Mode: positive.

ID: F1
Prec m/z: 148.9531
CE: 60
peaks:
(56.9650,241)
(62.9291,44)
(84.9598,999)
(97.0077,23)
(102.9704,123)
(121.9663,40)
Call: Likely inorganic or metal-containing ion. (p = 0.80) The spectrum may be mixed. Retention 13.3 min.

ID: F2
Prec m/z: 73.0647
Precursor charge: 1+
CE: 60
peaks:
(53.0389,46)
(55.0545,999) C4H7+ (H2O lost)
(58.0415,115)
(73.0649,749) C4H9O+ precursor
Call: C4H9O+; most likely C4H8O as [M+H]+. No structure assigned. Class: Organooxygen compounds. (p = 0.95). Retention 13.3 min.
Structure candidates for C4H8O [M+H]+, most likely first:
  Butanone, CCC(C)=O: 33%
  2-methylpropanal, CC(C)C=O: 11%
  none of these: 56%

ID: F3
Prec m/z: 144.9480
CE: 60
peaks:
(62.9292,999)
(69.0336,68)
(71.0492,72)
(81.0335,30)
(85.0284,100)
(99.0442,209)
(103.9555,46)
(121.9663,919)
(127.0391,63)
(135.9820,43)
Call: Likely inorganic or metal-containing ion. A better scan would help confirm this. (p = 0.78) The spectrum may be mixed. Retention 13.3 min.

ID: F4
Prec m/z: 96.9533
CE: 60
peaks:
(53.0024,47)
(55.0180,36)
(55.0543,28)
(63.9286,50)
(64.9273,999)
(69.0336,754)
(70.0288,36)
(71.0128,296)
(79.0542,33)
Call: Mass differences fit CH4O to 64.9273. No confident formula. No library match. Retention 13.3 min.

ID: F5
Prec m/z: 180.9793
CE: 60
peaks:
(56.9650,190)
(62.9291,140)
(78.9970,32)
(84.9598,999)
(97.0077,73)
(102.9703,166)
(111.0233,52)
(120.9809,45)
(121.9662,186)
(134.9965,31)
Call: Likely inorganic or metal-containing ion. (p = 0.80) The spectrum may be mixed. Retention 13.3 min.

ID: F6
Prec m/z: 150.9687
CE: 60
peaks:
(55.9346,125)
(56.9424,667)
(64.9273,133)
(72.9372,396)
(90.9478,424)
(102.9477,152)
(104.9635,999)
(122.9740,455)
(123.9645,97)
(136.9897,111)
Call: Likely inorganic or metal-containing ion. (p = 0.80) The spectrum may be mixed. Retention 13.3 min.

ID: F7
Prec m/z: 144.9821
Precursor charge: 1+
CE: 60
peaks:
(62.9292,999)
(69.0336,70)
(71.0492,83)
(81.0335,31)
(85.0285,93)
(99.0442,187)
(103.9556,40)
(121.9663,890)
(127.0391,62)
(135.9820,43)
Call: Likely inorganic or metal-containing ion. (p = 0.80) The spectrum may be mixed. Retention 13.3 min.

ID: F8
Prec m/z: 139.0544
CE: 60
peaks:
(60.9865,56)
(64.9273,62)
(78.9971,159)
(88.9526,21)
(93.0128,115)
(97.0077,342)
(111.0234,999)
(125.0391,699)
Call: Mass differences fit C2H4 to 111.0234, C3H6 to 97.0077, C2H6O to 93.0128. No confident formula. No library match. Retention 13.3 min.

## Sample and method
Source: Cormus domestica
Acquired on: Thermo Q Exactive Orbitrap
Preparation in this study: Freeze-dried fruit extracted with cold ethanol:water (4:1), sonicated, centrifuged. UPLC BEH C18, water/methanol with 0.1% formic acid gradient, Q Exactive Orbitrap positive mode, Compound Discoverer processing.
Extract: ethanol:water 4:1
Time: T2 (ripening stage 2)
Method: positive mode, data-dependent top5 MS2
Material: fruit
Run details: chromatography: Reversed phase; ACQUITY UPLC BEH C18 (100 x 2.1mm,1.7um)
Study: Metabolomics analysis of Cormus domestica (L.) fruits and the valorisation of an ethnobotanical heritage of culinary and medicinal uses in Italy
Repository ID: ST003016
